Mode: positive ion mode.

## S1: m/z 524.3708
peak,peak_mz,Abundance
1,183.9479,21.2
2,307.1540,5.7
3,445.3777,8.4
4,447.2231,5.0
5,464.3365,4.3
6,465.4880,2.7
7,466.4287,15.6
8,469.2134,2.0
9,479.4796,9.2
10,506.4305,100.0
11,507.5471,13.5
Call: Ion formula probably C26H55NO7P+. A better scan would help confirm this. Much of the strong signal is not assigned to this ion. Elutes at 26.8 min.

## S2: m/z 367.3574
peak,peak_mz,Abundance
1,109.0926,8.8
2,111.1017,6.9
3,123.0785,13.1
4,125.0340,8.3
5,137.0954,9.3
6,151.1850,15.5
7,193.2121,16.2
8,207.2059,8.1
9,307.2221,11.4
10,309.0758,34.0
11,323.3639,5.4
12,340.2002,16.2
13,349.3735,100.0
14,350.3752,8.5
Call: Ion formula C24H47O2+; adduct and structure open. A better scan would help confirm this. Much of the strong signal is not assigned to this ion. Elutes at 27.4 min.

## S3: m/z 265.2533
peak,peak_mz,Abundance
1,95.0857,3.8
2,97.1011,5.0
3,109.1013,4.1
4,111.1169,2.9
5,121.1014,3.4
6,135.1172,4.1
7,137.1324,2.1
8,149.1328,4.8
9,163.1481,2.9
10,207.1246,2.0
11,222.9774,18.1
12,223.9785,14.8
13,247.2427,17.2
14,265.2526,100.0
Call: Ion formula C18H33O+; adduct and structure open. Elutes at 28.2 min.
Annotated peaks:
  265.2526 = C18H33O+ precursor
  247.2427 = C18H31+ (H2O lost)
  163.1481 = C12H19+
  149.1328 = C11H17+
  137.1324 = C10H17+
  135.1172 = C10H15+
  121.1014 = C9H13+
  111.1169 = C8H15+
  109.1013 = C8H13+
  97.1011 = C7H13+
  95.0857 = C7H11+

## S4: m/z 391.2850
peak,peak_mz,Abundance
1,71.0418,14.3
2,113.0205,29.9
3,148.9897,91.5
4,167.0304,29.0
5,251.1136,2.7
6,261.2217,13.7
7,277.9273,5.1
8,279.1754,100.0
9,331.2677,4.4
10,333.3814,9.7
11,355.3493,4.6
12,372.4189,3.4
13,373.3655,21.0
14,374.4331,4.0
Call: Ion formula probably C24H39O4+. Much of the strong signal is not assigned to this ion. Elutes at 28.5 min.

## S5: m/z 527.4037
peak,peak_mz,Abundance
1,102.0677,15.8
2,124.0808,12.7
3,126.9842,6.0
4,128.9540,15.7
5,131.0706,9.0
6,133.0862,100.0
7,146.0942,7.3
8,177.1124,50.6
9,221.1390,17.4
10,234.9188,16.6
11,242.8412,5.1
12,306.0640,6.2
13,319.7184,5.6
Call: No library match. No formula scored well. Fragments with one fitting formula: 133.0862 C6H13O3+, 131.0706 C6H11O3+. Elutes at 28.8 min.

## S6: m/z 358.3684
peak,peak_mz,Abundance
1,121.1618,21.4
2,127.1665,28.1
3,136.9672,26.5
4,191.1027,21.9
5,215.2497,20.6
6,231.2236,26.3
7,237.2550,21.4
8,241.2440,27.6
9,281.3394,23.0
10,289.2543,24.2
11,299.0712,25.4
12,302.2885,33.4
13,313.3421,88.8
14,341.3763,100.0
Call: Ion formula probably C22H48NO2+. Much of the strong signal is not assigned to this ion. Elutes at 30.1 min.

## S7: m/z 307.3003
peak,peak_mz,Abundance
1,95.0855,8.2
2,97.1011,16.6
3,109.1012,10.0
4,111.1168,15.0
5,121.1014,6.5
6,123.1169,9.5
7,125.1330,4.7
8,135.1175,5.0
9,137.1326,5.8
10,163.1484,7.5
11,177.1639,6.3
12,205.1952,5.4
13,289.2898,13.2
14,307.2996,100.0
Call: Ion formula C21H39O+; adduct and structure open. Elutes at 30.2 min.
Annotated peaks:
  307.2996 = C21H39O+ precursor
  289.2898 = C21H37+ (H2O lost)
  205.1952 = C15H25+
  177.1639 = C13H21+
  163.1484 = C12H19+
  137.1326 = C10H17+
  135.1175 = C10H15+
  125.1330 = C9H17+
  123.1169 = C9H15+
  121.1014 = C9H13+
  111.1168 = C8H15+
  109.1012 = C8H13+
  97.1011 = C7H13+
  95.0855 = C7H11+

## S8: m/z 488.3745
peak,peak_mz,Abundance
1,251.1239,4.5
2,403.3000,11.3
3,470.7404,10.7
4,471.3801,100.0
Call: Ion formula probably C30H50NO4+. Much of the strong signal is not assigned to this ion. Elutes at 30.4 min.

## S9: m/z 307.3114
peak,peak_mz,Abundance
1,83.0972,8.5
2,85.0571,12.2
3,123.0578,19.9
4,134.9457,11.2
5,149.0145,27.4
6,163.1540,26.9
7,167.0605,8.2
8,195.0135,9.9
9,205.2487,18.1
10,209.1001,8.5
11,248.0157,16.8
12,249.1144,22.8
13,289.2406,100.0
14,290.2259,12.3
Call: Ion formula probably C20H39N2+. Much of the strong signal is not assigned to this ion. Elutes at 31.5 min.

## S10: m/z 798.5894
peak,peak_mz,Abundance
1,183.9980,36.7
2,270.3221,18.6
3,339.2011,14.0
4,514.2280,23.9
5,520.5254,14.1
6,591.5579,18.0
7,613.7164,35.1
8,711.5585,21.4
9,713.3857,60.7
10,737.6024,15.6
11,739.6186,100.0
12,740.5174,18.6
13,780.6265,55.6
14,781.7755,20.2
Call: Ion formula probably C48H80NO8+. This ion alone may not settle the call. Much of the strong signal is not assigned to this ion. Elutes at 32.1 min.

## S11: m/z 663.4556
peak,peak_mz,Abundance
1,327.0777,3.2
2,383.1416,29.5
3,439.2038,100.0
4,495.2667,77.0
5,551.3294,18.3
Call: [M+H]+ of C42H63O4P; probably Tris(2,4-di-tert-butylphenyl)phosphate, CC(C)(C)c1ccc(OP(=O)(Oc2ccc(C(C)(C)C)cc2C(C)(C)C)Oc2ccc(C(C)(C)C)cc2C(C)(C)C)c(C(C)(C)C)c1 or a near isomer. Elutes at 33.5 min.
Annotated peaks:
  551.3294 = C34H48O4P+
  495.2667 = C30H40O4P+
  439.2038 = C26H32O4P+
  383.1416 = C22H24O4P+
Chance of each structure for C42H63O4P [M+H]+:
  Tris(2,4-di-tert-butylphenyl)phosphate, CC(C)(C)c1ccc(OP(=O)(Oc2ccc(C(C)(C)C)cc2C(C)(C)C)Oc2ccc(C(C)(C)C)cc2C(C)(C)C)c(C(C)(C)C)c1 0.43
  tris(3,5-ditert-butylphenyl) phosphate, CC(C)(C)c1cc(OP(=O)(Oc2cc(C(C)(C)C)cc(C(C)(C)C)c2)Oc2cc(C(C)(C)C)cc(C(C)(C)C)c2)cc(C(C)(C)C)c1 0.03
  none of these 0.54

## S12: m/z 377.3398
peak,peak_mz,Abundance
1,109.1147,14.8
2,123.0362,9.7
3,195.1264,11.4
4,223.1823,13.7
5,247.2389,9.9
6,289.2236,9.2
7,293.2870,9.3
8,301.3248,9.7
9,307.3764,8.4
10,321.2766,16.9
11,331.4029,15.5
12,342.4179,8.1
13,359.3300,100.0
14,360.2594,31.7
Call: [M+Na]+ of C23H46O2; a weak lead is Tricosanoate, CCCCCCCCCCCCCCCCCCCCCCC(=O)O or something close to it. Elutes at 34.1 min.
Annotated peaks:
  359.3300 = C23H44NaO+ (H2O lost)
  321.2766 = C19H38NaO2+ (C4H8 lost)
Chance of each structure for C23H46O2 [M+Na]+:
  Tricosanoate, CCCCCCCCCCCCCCCCCCCCCCC(=O)O 0.58
  none of these 0.42

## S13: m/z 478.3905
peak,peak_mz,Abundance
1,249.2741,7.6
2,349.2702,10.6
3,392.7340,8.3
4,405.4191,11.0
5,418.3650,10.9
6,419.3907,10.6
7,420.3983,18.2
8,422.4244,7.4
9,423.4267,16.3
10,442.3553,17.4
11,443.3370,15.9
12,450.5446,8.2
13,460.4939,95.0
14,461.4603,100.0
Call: Ion formula probably C29H52NO4+. Much of the strong signal is not assigned to this ion. Elutes at 35.4 min.

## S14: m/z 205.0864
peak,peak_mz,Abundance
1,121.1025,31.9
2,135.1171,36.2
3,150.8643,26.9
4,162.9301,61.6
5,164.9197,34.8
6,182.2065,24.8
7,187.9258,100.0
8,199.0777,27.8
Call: Likely inorganic or metal-containing ion. A better scan would help confirm this. Elutes at 35.7 min.

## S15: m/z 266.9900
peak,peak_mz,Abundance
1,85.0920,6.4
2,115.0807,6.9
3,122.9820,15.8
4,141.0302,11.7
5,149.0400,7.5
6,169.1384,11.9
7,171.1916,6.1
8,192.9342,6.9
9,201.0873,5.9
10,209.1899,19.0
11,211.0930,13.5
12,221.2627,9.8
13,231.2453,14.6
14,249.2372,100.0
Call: Likely inorganic or metal-containing ion. A better scan would help confirm this. Elutes at 36.0 min.

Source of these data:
Sample origin: Homo sapiens
Acquired on: LTQ Orbitrap Velos
Study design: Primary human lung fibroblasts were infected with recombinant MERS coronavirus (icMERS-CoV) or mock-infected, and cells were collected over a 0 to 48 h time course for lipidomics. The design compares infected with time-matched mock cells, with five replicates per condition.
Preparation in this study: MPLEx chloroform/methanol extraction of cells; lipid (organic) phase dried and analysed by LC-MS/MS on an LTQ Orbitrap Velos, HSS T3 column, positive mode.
Treatment: mock infection (no virus)
Time: 36 h
Method: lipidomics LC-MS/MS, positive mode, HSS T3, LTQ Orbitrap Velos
Material: primary lung fibroblasts
Dataset: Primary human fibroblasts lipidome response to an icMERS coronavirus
